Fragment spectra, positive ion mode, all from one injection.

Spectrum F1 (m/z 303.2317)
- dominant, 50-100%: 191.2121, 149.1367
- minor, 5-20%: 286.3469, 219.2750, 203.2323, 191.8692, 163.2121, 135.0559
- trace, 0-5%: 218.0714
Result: Ion formula C20H31O2+; adduct and structure open. A better scan would help confirm this. Some main peaks are unassigned, so the spectrum may be mixed. Eluted at 25.1 min.

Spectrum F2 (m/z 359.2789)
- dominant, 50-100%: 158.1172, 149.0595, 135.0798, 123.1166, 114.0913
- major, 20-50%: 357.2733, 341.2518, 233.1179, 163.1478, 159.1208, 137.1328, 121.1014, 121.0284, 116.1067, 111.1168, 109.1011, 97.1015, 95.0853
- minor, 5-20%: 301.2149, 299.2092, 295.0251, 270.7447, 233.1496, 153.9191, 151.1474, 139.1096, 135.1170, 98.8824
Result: Small ions: 151.1474 C11H19+, 137.1328 C10H17+, 135.1170 C10H15+, 123.1166 C9H15+, 121.1014 C9H13+, 111.1168 C8H15+, 109.1011 C8H13+, 97.1015 C7H13+, 95.0853 C7H11+. No formula scored well. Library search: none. Eluted at 25.2 min.

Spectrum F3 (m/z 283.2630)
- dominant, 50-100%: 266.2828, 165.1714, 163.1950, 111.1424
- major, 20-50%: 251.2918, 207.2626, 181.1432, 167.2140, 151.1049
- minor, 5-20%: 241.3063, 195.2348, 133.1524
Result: Ion formula C18H35O2+; adduct and structure open. A better scan would help confirm this. Some main peaks are unassigned, so the spectrum may be mixed. Eluted at 25.3 min.

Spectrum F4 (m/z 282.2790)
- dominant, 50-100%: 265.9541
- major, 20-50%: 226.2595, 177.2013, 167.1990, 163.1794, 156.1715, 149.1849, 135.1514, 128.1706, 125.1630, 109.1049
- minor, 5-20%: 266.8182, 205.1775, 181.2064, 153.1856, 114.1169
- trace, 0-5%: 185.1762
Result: Best ion formula, uncertain: C18H36NO+. Some main peaks are unassigned, so the spectrum may be mixed. Eluted at 25.5 min.

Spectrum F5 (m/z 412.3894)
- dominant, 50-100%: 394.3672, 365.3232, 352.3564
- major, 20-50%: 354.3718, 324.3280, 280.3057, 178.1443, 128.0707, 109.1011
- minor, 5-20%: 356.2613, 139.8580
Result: Small ions: 128.0707 C6H10NO2+, 109.1011 C8H13+. No formula scored well. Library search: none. Eluted at 25.7 min.

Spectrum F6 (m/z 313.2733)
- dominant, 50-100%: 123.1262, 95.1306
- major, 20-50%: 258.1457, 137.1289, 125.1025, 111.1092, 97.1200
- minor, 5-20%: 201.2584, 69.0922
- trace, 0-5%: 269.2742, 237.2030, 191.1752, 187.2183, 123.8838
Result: Ion formula C19H37O3+; adduct and structure open. A better scan would help confirm this. Some main peaks are unassigned, so the spectrum may be mixed. Eluted at 25.9 min.

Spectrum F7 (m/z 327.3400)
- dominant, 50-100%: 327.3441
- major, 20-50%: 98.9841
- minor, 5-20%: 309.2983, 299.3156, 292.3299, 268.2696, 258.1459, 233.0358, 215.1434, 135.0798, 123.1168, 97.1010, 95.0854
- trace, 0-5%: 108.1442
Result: Small ions: 123.1168 C9H15+, 97.1010 C7H13+, 95.0854 C7H11+. No formula scored well. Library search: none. Eluted at 25.9 min.

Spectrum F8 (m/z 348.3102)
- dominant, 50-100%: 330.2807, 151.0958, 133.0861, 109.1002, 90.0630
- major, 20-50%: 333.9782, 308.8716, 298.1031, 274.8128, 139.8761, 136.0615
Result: Best ion formula, uncertain: C19H42NO4+. Another ion of the same compound would help confirm this. Eluted at 26.0 min.

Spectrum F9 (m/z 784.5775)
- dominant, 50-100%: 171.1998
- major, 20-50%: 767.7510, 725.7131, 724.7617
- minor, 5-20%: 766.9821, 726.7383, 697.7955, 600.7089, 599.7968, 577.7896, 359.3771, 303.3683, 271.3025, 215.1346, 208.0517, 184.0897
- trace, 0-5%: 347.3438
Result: Ion formula C40H82NO13+; adduct and structure open. A better scan would help confirm this. Some main peaks are unassigned, so the spectrum may be mixed. Eluted at 26.4 min.

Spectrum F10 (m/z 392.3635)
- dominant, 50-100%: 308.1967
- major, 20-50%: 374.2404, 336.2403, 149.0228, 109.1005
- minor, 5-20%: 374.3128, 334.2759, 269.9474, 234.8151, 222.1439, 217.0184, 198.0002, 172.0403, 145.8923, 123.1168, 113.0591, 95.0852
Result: Best ion formula, uncertain: C24H46N3O+. A better scan would help confirm this. Eluted at 26.5 min.

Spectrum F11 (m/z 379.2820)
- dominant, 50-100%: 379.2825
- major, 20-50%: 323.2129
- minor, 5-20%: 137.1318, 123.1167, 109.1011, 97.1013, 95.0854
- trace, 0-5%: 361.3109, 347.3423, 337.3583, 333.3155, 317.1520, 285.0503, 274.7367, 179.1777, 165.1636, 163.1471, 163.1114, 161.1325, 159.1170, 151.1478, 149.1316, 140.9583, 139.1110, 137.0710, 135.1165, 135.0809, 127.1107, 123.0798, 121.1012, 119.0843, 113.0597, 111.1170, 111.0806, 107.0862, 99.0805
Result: Small ions: 165.1636 C12H21+, 163.1471 C12H19+, 161.1325 C12H17+, 159.1170 C12H15+, 151.1478 C11H19+, 149.1316 C11H17+, 137.1318 C10H17+, 137.0710 C7H9N2O+, 135.1165 C10H15+, 135.0809 C9H11O+, 123.1167 C9H15+, 121.1012 C9H13+, 111.1170 C8H15+, 111.0806 C7H11O+, 109.1011 C8H13+, 107.0862 C8H11+, 97.1013 C7H13+, 95.0854 C7H11+. No formula scored well. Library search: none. Eluted at 26.5 min.

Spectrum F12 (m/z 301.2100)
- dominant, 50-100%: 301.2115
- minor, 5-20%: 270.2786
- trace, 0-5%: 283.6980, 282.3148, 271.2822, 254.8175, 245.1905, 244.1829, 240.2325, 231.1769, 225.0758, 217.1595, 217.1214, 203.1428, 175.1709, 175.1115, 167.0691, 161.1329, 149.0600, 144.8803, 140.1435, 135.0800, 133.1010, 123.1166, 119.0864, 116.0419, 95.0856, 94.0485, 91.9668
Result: Small ions: 123.1166 C9H15+, 95.0856 C7H11+. No formula scored well. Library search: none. Eluted at 26.6 min.

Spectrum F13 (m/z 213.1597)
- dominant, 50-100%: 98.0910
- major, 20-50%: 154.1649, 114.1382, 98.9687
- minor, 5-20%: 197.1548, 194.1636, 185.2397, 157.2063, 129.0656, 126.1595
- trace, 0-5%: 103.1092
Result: Ion formula C11H21N2O2+; adduct and structure open. A better scan would help confirm this. Some main peaks are unassigned, so the spectrum may be mixed. Eluted at 26.6 min.

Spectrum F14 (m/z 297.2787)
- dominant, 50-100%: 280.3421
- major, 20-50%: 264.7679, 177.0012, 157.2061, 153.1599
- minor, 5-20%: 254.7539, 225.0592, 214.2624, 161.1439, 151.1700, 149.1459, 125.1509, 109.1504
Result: Ion formula C19H37O2+; adduct and structure open. A better scan would help confirm this. Some main peaks are unassigned, so the spectrum may be mixed. Eluted at 26.7 min.

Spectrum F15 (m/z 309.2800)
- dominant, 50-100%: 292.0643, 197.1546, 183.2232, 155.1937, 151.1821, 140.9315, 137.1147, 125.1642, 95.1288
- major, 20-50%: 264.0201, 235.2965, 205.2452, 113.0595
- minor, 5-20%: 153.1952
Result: Ion formula C20H37O2+; adduct and structure open. A better scan would help confirm this. Some main peaks are unassigned, so the spectrum may be mixed. Eluted at 26.7 min.

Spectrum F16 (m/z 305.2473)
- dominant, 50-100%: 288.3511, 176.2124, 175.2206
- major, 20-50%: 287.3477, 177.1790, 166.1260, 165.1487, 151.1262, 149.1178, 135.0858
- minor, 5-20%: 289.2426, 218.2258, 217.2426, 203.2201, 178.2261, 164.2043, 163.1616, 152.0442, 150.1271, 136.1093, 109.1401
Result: Best ion formula, uncertain: C20H33O2+. A better scan would help confirm this. Some main peaks are unassigned, so the spectrum may be mixed. Eluted at 26.8 min.

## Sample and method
Species: Homo sapiens
Acquired on: LTQ Orbitrap Velos
Material: primary human airway epithelial cells
Treatment: icMERS-CoV infection
Time: 0 h
Method: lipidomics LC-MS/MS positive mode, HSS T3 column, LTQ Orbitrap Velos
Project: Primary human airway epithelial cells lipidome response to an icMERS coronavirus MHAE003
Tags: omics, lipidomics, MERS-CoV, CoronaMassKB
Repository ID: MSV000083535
